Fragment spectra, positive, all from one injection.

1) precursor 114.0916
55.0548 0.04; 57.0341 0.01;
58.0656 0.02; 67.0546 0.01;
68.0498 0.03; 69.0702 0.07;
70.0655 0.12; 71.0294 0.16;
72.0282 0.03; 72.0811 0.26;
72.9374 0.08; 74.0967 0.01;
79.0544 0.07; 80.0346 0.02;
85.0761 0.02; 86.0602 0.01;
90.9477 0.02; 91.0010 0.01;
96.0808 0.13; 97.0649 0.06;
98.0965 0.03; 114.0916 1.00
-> Ion C6H12NO+, likely [M+H]+ of C6H11NO; structure open. (p = 0.86). Retention 3.6 min.
Assigned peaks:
  114.0916: C6H12NO+ (precursor)
  97.0649: C6H9O+
  96.0808: C6H10N+
  86.0602: C4H8NO+
  79.0544: C6H7+
  72.0811: C4H10N+
  70.0655: C4H8N+
  69.0702: C5H9+
  68.0498: C4H6N+
  67.0546: C5H7+
  58.0656: C3H8N+
  57.0341: C3H5O+
  55.0548: C4H7+
Possible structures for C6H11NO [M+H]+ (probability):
  3-iminohexan-2-one, CCCC(=N)C(C)=O: 8%
  2-Acetylpyrrolidine, CC(=O)C1CCCN1: 5%
  5-iminohexan-2-one, CC(=N)CCC(C)=O: 3%
  other: 84%

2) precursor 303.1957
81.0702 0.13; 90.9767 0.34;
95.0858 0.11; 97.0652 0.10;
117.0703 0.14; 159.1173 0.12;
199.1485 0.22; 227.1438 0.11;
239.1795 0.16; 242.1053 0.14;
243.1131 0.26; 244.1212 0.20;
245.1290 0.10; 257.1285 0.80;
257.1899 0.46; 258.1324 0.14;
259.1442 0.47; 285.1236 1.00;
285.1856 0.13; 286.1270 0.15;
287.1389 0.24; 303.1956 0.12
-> Best ion formula, uncertain: C19H27O3+. Some main peaks are unassigned, so the spectrum may be mixed. Retention 3.6 min.

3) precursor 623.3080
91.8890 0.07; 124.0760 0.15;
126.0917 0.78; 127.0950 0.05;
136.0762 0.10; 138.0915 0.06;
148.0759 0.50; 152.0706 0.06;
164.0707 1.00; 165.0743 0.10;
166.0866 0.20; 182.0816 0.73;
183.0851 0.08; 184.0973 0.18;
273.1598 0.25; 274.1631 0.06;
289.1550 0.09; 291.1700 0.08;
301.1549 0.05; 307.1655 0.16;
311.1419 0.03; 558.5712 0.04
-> Best ion formula, uncertain: C33H43N4O8+. This ion alone may not settle the call. (p = 0.57). Retention 3.6 min.
Assigned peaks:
  307.1655: C16H23N2O4+
  301.1549: C17H21N2O3+
  291.1700: C16H23N2O3+
  289.1550: C16H21N2O3+
  273.1598: C16H21N2O2+
  184.0973: C9H14NO3+
  182.0816: C9H12NO3+
  166.0866: C9H12NO2+
  164.0707: C9H10NO2+
  152.0706: C8H10NO2+
  148.0759: C9H10NO+
  138.0915: C8H12NO+
  136.0762: C8H10NO+
  126.0917: C7H12NO+
  124.0760: C7H10NO+

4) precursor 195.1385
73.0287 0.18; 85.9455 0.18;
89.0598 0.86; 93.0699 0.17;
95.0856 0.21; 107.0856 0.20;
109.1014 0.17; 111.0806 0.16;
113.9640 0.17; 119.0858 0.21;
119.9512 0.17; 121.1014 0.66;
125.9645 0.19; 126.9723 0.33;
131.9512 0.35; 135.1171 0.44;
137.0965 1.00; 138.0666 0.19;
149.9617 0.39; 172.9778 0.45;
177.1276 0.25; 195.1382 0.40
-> Neutral losses: H2O to 177.1276, C2H4O2 to 135.1171. Small ions: 138.0666 C6H8N3O+, 137.0965 C9H13O+, 135.1171 C10H15+, 121.1014 C9H13+, 119.0858 C9H11+, 111.0806 C7H11O+, 109.1014 C8H13+, 107.0856 C8H11+, 95.0856 C7H11+, 93.0699 C7H9+, 89.0598 C4H9O2+, 73.0287 C3H5O2+. Commonly read as 89.0598 (polyethylene glycol unit), though other structures fit. Retention 3.6 min.

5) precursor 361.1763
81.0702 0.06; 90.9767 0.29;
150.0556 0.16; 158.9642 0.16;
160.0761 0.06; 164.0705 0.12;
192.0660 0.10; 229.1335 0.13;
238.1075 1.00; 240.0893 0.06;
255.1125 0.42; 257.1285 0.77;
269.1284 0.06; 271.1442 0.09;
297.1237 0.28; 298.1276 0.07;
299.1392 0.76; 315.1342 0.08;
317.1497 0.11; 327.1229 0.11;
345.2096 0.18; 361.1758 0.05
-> Best ion formula, uncertain: C19H25N2O5+. This scan alone may not settle the call. (p = 0.84). Retention 3.6 min.
Assigned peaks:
  361.1758: C19H25N2O5+ (precursor)
  317.1497: C17H21N2O4+
  315.1342: C17H19N2O4+
  299.1392: C17H19N2O3+
  297.1237: C17H17N2O3+
  271.1442: C16H19N2O2+
  269.1284: C16H17N2O2+
  257.1285: C15H17N2O2+
  255.1125: C15H15N2O2+
  238.1075: C12H16NO4+
  229.1335: C14H17N2O+
  192.0660: C10H10NO3+
  164.0705: C9H10NO2+
  160.0761: C10H10NO+
  150.0556: C8H8NO2+
  81.0702: C6H9+

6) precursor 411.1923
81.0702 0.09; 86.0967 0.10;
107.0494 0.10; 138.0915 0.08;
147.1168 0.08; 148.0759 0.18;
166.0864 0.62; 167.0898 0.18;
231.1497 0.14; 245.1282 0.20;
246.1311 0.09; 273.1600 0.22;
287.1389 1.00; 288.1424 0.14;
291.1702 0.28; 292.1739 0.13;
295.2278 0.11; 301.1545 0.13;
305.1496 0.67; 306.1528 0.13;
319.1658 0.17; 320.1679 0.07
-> Small ions: 147.1168 C11H15+, 138.0915 C8H12NO+, 107.0494 C7H7O+, 86.0967 C5H12N+, 81.0702 C6H9+. Formula candidates: C23H27N2O5+ (76% of fragment height). Retention 3.6 min.

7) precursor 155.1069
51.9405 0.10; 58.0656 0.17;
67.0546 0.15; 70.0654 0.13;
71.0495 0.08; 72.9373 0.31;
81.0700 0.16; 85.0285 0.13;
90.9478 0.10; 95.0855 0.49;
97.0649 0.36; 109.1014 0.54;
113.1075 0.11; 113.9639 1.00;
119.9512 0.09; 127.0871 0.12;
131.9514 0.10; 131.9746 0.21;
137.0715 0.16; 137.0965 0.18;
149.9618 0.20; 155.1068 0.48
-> Neutral losses: H2O to 137.0965, CH2O2 to 109.1014, C2H4O2 to 95.0855. Small ions: 137.0965 C9H13O+, 127.0871 C6H11N2O+, 113.1075 C6H13N2+, 109.1014 C8H13+, 97.0649 C6H9O+, 95.0855 C7H11+, 85.0285 C4H5O2+, 81.0700 C6H9+, 71.0495 C4H7O+, 67.0546 C5H7+. Retention 3.6 min.

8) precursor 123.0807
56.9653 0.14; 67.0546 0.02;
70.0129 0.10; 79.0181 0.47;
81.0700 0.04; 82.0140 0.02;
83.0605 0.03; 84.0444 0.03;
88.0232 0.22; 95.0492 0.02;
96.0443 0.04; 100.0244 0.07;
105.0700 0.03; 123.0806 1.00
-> Ion C8H11O+, likely [M+H]+ of C8H10O; structure open. Retention 3.6 min.

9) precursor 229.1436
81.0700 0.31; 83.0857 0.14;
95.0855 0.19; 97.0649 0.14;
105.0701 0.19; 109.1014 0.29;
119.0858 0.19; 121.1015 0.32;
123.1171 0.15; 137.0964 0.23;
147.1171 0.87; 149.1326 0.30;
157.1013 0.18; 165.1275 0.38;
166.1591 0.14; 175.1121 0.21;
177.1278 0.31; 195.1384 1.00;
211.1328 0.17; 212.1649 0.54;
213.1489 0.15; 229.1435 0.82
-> Composition C12H21O4+; not identified further. (p = 1.00). Retention 3.7 min.
Assigned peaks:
  229.1435: C12H21O4+ (precursor)
  211.1328: C12H19O3+
  175.1121: C12H15O+
  165.1275: C11H17O+
  157.1013: C12H13+
  149.1326: C11H17+
  147.1171: C11H15+
  137.0964: C9H13O+
  123.1171: C9H15+
  121.1015: C9H13+
  119.0858: C9H11+
  109.1014: C8H13+
  105.0701: C8H9+
  97.0649: C6H9O+
  95.0855: C7H11+
  83.0857: C6H11+
  81.0700: C6H9+

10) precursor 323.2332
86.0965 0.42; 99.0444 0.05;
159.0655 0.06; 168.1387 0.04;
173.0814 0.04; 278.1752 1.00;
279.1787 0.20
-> Neutral losses: C2H7N to 278.1752. Formula candidates: C18H31N2O3+ (60% of fragment height). The first would be C18H30N2O3 as [M+H]+. If C18H31N2O3+: peaks explained: 278.1752 C16H24NO3+, 99.0444 C5H7O2+, 86.0965 C5H12N+. Retention 3.7 min.

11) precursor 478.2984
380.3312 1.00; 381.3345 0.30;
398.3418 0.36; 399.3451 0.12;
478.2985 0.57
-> Best ion formula, uncertain: C27H44NO4S+. (p = 0.63). Retention 3.7 min.
Assigned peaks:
  478.2985: C27H44NO4S+ (precursor)
  398.3418: C27H44NO+
  380.3312: C27H42N+

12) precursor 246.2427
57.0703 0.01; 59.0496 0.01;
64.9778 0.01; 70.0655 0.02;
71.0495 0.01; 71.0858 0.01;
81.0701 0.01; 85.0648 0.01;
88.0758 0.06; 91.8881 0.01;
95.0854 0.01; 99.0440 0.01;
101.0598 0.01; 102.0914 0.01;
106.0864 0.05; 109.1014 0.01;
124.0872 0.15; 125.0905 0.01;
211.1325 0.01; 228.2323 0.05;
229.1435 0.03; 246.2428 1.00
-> Composition C14H32NO2+; not identified further. Retention 3.7 min.

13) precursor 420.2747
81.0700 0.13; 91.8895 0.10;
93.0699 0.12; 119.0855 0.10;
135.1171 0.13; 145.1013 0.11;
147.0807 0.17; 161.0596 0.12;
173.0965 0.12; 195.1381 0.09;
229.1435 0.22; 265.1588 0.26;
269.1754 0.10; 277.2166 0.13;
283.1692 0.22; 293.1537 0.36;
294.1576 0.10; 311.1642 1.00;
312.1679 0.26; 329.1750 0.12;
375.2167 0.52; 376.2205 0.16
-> Best ion formula, uncertain: C24H38NO5+. Some main peaks are unassigned, so the spectrum may be mixed. Retention 3.7 min.

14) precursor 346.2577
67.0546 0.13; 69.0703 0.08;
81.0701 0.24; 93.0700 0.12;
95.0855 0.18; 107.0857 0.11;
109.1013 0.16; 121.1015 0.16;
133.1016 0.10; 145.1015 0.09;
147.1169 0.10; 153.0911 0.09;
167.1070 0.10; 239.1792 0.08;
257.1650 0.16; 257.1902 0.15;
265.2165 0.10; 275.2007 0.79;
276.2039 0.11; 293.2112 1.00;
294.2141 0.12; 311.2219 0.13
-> Tentatively the lipid FA 18:2;O3 (C18H32O5, [M+NH4]+). (p = 0.69). Retention 3.7 min.
Assigned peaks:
  311.2219: C18H31O4+
  293.2112: C18H29O3+
  275.2007: C18H27O2+
  265.2165: C17H29O2+
  257.1902: C18H25O+
  167.1070: C10H15O2+
  153.0911: C9H13O2+
  147.1169: C11H15+
  145.1015: C11H13+
  133.1016: C10H13+
  121.1015: C9H13+
  109.1013: C8H13+
  107.0857: C8H11+
  95.0855: C7H11+
  93.0700: C7H9+
  81.0701: C6H9+
  69.0703: C5H9+
  67.0546: C5H7+

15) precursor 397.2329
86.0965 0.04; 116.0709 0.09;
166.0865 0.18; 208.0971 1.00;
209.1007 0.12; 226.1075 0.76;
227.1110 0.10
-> Small ions: 116.0709 C5H10NO2+. Formula candidates: C20H33N2O6+ (78% of fragment height). Retention 3.7 min.

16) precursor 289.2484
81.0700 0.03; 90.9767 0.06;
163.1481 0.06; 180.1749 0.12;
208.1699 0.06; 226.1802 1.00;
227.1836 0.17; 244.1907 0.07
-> Best ion formula, uncertain: C15H33N2O3+. (p = 0.61). Retention 3.8 min.
Assigned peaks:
  244.1907: C13H26NO3+
  226.1802: C13H24NO2+
  208.1699: C13H22NO+
  180.1749: C12H22N+
  163.1481: C12H19+

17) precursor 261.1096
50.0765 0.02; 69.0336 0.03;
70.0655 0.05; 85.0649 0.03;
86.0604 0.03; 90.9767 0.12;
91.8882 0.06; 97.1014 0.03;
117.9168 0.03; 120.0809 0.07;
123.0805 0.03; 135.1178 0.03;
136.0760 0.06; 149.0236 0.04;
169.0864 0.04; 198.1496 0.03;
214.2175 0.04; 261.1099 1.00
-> Small ions: 169.0864 C9H13O3+, 136.0760 C8H10NO+, 123.0805 C8H11O+, 120.0809 C8H10N+, 97.1014 C7H13+, 86.0604 C4H8NO+, 85.0649 C5H9O+, 70.0655 C4H8N+, 69.0336 C4H5O+. Commonly read as 136.0760 (tyrosine immonium), 120.0809 (phenylalanine immonium), 70.0655 (proline immonium), though other structures fit. Retention 3.8 min.

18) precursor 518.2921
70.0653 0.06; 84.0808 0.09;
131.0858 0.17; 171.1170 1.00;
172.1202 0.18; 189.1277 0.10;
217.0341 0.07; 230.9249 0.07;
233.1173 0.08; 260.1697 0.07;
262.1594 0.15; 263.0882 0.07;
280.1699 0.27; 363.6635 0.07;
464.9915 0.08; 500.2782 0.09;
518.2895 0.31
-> Small ions: 171.1170 C13H15+, 131.0858 C10H11+, 84.0808 C5H10N+, 70.0653 C4H8N+. Retention 3.9 min.

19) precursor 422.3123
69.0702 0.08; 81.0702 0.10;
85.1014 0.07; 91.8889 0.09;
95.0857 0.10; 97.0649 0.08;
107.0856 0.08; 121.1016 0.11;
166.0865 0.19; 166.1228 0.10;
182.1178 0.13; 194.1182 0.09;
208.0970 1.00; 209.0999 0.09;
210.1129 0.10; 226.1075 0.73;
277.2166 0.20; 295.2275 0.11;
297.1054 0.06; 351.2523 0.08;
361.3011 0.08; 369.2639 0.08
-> Small ions: 166.1228 C10H16NO+, 121.1016 C9H13+, 107.0856 C8H11+, 97.0649 C6H9O+, 95.0857 C7H11+, 85.1014 C6H13+, 81.0702 C6H9+, 69.0702 C5H9+. Formula candidates: C21H44NO7+ (85% of fragment height). Retention 3.9 min.

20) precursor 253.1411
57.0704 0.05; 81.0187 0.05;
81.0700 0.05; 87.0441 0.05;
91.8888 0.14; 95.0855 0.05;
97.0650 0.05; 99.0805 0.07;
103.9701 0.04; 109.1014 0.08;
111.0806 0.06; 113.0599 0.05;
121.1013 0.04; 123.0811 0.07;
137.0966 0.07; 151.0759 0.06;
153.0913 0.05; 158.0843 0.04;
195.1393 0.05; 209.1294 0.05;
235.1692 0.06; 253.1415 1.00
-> Best ion formula, uncertain: C12H22NaO4+. This scan alone may not settle the call. (p = 0.87). Retention 3.9 min.
Assigned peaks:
  253.1415: C12H22NaO4+ (precursor)
  153.0913: C9H13O2+
  151.0759: C9H11O2+
  137.0966: C9H13O+
  123.0811: C8H11O+
  121.1013: C9H13+
  113.0599: C6H9O2+
  111.0806: C7H11O+
  109.1014: C8H13+
  99.0805: C6H11O+
  97.0650: C6H9O+
  95.0855: C7H11+
  87.0441: C4H7O2+
  81.0700: C6H9+
  81.0187: CH5O4+
  57.0704: C4H9+

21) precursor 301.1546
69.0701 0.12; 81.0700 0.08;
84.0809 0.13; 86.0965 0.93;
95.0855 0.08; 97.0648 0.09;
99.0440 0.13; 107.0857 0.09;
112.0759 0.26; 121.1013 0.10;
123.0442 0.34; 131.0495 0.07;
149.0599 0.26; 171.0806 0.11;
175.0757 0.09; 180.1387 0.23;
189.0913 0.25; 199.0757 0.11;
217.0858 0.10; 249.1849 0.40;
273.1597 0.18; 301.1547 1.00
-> Ion C17H21N2O3+, likely [M+H]+ of C17H20N2O3; structure open. This scan alone may not settle the call. (p = 0.76). Retention 3.9 min.
Assigned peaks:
  301.1547: C17H21N2O3+ (precursor)
  273.1597: C16H21N2O2+
  217.0858: C13H13O3+
  199.0757: C13H11O2+
  189.0913: C12H13O2+
  180.1387: C11H18NO+
  175.0757: C11H11O2+
  171.0806: C12H11O+
  149.0599: C9H9O2+
  131.0495: C9H7O+
  123.0442: C7H7O2+
  121.1013: C9H13+
  112.0759: C6H10NO+
  107.0857: C8H11+
  99.0440: C5H7O2+
  97.0648: C6H9O+
  95.0855: C7H11+
  86.0965: C5H12N+
  84.0809: C5H10N+
  81.0700: C6H9+
  69.0701: C5H9+
Possible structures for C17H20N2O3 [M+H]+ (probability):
  C=CC1=C(C)C(=O)NC1=CC1=NC(C)C(CCC(=O)O)=C1C: 17%
  CCc1c(C2COCc3c2[nH]c(C=O)c3C)[nH]c(C=O)c1C: 4%
  C=CC1=C(C)C(=Cc2[nH]c(C)c(CCC(=O)O)c2C)NC1=O: 3%
  other: 76%

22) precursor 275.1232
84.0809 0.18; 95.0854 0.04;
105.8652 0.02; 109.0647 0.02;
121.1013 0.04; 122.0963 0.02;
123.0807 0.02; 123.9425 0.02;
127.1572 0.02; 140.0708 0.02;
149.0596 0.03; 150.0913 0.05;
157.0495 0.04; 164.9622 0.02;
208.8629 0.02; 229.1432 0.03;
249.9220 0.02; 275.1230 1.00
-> Small ions: 157.0495 C7H9O4+, 150.0913 C9H12NO+, 140.0708 C7H10NO2+, 123.0807 C8H11O+, 121.1013 C9H13+, 109.0647 C7H9O+, 84.0809 C5H10N+. Commonly read as 84.0809 (lysine or pipecolate immonium), though other structures fit. Formula candidates: C11H19N2O6+ (67% of fragment height). Retention 3.9 min.

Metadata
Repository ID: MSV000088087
